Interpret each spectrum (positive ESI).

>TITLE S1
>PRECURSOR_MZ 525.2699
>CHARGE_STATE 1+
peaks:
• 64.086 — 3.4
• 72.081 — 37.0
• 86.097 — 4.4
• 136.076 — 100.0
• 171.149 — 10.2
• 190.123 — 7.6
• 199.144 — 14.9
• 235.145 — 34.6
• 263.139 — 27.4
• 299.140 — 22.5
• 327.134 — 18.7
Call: By mass alone: 171.149 C9H19N2O+, 136.076 C8H10NO+, 72.081 C4H10N+. Often a marker: 136.076 (tyrosine immonium); isomers are possible. No confident formula. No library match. RT 4.4 min.

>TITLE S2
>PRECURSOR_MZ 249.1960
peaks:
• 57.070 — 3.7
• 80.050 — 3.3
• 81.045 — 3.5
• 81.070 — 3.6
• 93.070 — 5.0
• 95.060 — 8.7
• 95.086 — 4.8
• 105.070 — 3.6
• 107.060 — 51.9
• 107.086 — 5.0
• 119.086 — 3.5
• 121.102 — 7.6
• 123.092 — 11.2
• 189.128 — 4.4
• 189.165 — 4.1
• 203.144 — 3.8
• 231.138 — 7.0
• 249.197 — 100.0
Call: Best ion formula, uncertain: C15H25N2O+. RT 4.5 min.
Peak assignments: m/z 57.070 C4H9+ | m/z 80.050 C5H6N+ | m/z 81.045 C4H5N2+ | m/z 81.070 C6H9+ | m/z 93.070 C7H9+ | m/z 95.060 C5H7N2+ | m/z 95.086 C7H11+ | m/z 105.070 C8H9+ | m/z 107.060 C6H7N2+ | m/z 107.086 C8H11+ | m/z 119.086 C9H11+ | m/z 121.102 C9H13+ | m/z 123.092 C7H11N2+ | m/z 189.128 C13H17O+ | m/z 189.165 C14H21+ | m/z 203.144 C14H19O+ | m/z 249.197 C15H25N2O+ precursor

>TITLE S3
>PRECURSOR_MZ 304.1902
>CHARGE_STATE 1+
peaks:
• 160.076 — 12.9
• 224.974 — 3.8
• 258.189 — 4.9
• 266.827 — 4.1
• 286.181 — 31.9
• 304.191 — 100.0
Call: The ion is C18H26NO3+. RT 4.7 min.

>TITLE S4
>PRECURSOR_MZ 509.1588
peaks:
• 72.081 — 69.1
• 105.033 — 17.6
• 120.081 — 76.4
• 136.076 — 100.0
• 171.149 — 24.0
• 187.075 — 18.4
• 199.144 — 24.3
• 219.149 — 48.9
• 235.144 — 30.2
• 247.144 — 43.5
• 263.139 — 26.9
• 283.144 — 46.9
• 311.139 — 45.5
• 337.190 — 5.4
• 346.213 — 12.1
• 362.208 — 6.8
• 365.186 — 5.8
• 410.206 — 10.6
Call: By mass alone: 171.149 C9H19N2O+, 136.076 C8H10NO+, 120.081 C8H10N+, 72.081 C4H10N+. Often a marker: 136.076 (tyrosine immonium), 120.081 (phenylalanine immonium); isomers are possible. Candidate ion formulas, none certain: C23H29N2O9S+ 0.38. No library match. RT 5.0 min.

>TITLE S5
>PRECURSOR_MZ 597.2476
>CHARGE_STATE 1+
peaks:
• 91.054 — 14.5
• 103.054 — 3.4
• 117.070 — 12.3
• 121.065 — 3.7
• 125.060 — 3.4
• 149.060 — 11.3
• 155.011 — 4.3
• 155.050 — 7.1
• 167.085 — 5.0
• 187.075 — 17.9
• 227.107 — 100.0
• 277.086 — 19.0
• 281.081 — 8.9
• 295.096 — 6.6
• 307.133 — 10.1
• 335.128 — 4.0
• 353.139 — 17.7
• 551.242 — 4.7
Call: Best ion formula, uncertain: C36H37O8+. RT 5.3 min.
Peak assignments: m/z 91.054 C7H7+ | m/z 117.070 C9H9+ | m/z 149.060 C9H9O2+ | m/z 155.050 C11H7O+ | m/z 167.085 C13H11+ | m/z 187.075 C12H11O2+ | m/z 227.107 C15H15O2+ | m/z 277.086 C18H13O3+ | m/z 281.081 C17H13O4+ | m/z 295.096 C18H15O4+ | m/z 307.133 C20H19O3+ | m/z 353.139 C21H21O5+ | m/z 551.242 C35H35O6+

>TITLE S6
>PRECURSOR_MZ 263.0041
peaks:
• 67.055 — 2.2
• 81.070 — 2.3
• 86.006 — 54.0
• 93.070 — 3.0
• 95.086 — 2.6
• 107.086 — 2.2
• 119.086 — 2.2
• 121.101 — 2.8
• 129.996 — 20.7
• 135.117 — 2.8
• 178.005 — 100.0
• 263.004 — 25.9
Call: C12H8ClN2OS+; most likely C12H7ClN2OS as [M+H]+. No structure assigned. RT 5.5 min.
Peak assignments: m/z 86.006 C3H4NS+ | m/z 178.005 C9H5ClNO+ | m/z 263.004 C12H8ClN2OS+ precursor

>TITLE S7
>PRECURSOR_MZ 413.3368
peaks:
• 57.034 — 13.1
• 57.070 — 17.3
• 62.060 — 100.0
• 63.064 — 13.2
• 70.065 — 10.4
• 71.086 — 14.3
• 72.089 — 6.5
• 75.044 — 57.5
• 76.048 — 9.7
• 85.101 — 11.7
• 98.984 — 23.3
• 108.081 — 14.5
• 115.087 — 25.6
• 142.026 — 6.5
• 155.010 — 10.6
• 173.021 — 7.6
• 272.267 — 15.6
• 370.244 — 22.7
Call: C23H45N2O4+; most likely C23H44N2O4 as [M+H]+. No structure assigned. A better scan would help confirm this. RT 5.7 min.
Peak assignments: m/z 57.034 C3H5O+ | m/z 57.070 C4H9+ | m/z 62.060 C2H8NO+ | m/z 70.065 C4H8N+ | m/z 71.086 C5H11+ | m/z 75.044 C3H7O2+ | m/z 85.101 C6H13+ | m/z 108.081 C7H10N+ | m/z 115.087 C5H11N2O+

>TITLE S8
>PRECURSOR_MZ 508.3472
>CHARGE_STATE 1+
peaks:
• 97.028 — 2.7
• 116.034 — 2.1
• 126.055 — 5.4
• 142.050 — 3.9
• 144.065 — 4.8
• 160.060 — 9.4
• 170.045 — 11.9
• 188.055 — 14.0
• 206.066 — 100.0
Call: By mass alone: 170.045 C7H8NO4+, 160.060 C6H10NO4+, 126.055 C6H8NO2+. No confident formula. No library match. RT 5.7 min.

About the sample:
Source given for the study: environmental samples
Instrument: Q Exactive
Preparation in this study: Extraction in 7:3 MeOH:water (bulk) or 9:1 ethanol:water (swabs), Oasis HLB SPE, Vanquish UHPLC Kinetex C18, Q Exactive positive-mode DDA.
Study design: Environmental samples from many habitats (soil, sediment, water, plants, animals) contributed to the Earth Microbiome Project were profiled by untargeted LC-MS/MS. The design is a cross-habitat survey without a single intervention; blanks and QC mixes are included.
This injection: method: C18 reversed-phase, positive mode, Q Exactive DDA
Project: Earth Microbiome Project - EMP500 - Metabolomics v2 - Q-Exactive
